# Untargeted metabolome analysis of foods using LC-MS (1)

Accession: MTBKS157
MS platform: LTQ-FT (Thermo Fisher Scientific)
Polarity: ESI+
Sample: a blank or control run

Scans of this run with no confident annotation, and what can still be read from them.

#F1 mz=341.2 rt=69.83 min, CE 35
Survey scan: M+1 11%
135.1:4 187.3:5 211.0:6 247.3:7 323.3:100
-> Ion formula probably C23H33O2+. The call may need more than this one scan.

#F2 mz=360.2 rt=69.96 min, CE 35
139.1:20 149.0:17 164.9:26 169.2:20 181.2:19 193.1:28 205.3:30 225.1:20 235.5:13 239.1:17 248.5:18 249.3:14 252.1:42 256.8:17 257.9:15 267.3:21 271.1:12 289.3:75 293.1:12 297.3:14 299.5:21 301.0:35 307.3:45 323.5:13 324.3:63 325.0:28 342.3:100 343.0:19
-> Ion formula probably C18H34NO6+. The call may need more than this one scan. The spectrum may be mixed.

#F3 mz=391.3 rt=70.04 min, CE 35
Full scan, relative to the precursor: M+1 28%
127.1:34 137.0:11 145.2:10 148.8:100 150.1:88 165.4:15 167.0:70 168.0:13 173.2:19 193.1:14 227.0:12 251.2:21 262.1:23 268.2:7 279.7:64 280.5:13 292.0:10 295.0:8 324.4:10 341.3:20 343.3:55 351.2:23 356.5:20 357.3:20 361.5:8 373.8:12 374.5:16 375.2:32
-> Ion formula probably C24H39O4+. The call may need more than this one scan.

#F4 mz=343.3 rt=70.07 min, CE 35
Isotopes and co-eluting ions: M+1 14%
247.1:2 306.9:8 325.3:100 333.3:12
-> Ion formula probably C20H39O2S+. The call may need more than this one scan. Confidence 0.55.

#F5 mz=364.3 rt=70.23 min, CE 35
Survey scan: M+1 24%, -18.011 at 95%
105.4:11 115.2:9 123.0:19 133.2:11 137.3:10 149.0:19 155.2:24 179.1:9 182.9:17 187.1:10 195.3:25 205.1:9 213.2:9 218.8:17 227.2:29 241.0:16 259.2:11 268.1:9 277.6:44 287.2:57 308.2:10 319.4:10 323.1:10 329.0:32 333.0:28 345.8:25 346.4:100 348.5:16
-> Ion formula probably C18H38NO6+. The call may need more than this one scan.

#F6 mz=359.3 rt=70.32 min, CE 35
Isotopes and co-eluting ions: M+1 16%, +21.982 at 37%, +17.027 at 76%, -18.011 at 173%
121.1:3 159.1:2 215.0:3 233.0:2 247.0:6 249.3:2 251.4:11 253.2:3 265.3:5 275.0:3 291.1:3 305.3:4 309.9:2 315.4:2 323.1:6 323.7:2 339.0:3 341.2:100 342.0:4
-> Ion formula probably C23H35O3+. The call may need more than this one scan.

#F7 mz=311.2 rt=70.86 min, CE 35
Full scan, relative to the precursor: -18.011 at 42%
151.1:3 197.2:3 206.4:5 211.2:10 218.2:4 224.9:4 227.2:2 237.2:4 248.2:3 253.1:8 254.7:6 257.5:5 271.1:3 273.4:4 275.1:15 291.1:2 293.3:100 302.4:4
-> Ion formula probably C18H31O4+. The call may need more than this one scan.

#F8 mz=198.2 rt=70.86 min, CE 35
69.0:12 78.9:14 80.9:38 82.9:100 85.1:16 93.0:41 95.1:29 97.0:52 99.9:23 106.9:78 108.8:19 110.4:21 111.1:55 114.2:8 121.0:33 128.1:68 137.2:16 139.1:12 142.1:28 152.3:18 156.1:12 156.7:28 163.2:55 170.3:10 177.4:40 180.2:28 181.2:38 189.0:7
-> Ion formula probably C12H24NO+. The call may need more than this one scan.

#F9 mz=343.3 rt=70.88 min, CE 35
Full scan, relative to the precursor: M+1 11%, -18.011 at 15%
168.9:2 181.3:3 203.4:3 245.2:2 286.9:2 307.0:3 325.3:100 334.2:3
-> Ion formula probably C20H39O2S+. The call may need more than this one scan.

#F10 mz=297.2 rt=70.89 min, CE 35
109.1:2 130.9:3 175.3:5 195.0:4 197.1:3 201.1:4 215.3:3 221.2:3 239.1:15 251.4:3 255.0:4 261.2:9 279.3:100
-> Ion formula probably C18H33O3+. The call may need more than this one scan.

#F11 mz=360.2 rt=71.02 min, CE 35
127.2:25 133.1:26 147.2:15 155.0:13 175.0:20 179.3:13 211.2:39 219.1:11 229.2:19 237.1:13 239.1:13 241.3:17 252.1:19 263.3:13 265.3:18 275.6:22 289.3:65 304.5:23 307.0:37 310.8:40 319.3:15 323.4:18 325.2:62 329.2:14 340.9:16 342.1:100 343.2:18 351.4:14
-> Ion formula probably C18H34NO6+. The call may need more than this one scan. The spectrum may be mixed.

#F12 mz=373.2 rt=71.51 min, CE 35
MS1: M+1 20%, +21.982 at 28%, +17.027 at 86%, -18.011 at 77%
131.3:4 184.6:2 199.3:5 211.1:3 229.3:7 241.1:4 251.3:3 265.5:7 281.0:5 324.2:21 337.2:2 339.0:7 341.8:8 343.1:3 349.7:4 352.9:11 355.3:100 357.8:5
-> Ion formula probably C23H33O4+. The call may need more than this one scan.

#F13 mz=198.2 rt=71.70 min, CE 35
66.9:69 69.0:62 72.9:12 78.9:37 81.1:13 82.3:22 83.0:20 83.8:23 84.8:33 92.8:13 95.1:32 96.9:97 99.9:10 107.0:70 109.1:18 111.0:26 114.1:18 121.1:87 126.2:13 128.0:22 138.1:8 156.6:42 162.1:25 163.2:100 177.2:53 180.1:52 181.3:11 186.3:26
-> Ion formula probably C12H24NO+. The call may need more than this one scan.

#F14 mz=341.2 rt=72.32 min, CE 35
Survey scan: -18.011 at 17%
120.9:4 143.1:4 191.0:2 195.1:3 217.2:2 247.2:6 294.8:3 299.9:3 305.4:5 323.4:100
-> Ion formula probably C23H33O2+. The call may need more than this one scan.

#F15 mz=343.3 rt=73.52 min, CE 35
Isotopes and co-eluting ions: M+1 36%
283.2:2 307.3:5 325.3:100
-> Ion formula probably C20H39O2S+. The call may need more than this one scan.

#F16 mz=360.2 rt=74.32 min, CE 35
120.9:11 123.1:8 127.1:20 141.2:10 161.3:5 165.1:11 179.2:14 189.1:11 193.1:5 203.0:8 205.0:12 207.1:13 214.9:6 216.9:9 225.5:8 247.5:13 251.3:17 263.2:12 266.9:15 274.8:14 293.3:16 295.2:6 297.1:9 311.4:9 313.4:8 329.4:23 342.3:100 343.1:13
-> Ion formula probably C18H34NO6+. The call may need more than this one scan. The spectrum may be mixed.

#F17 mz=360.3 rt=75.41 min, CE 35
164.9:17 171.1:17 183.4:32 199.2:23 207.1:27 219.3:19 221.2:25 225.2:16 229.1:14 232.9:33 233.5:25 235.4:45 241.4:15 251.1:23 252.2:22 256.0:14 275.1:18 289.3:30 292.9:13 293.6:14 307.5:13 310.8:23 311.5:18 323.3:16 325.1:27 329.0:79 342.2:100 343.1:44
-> Ion formula probably C19H38NO5+. The call may need more than this one scan. The spectrum may be mixed.

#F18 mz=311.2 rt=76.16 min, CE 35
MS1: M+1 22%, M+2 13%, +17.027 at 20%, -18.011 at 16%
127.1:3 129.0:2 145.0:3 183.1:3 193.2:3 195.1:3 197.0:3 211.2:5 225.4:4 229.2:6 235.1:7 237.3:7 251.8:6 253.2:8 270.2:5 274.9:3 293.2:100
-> Ion formula probably C18H31O4+. The call may need more than this one scan.

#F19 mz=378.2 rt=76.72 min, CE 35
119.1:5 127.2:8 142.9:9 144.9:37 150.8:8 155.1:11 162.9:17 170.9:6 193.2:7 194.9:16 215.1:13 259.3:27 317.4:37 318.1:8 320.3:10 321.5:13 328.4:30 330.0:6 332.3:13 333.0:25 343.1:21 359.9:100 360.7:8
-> Ion formula probably C18H36NO7+. The call may need more than this one scan. The spectrum may be mixed.
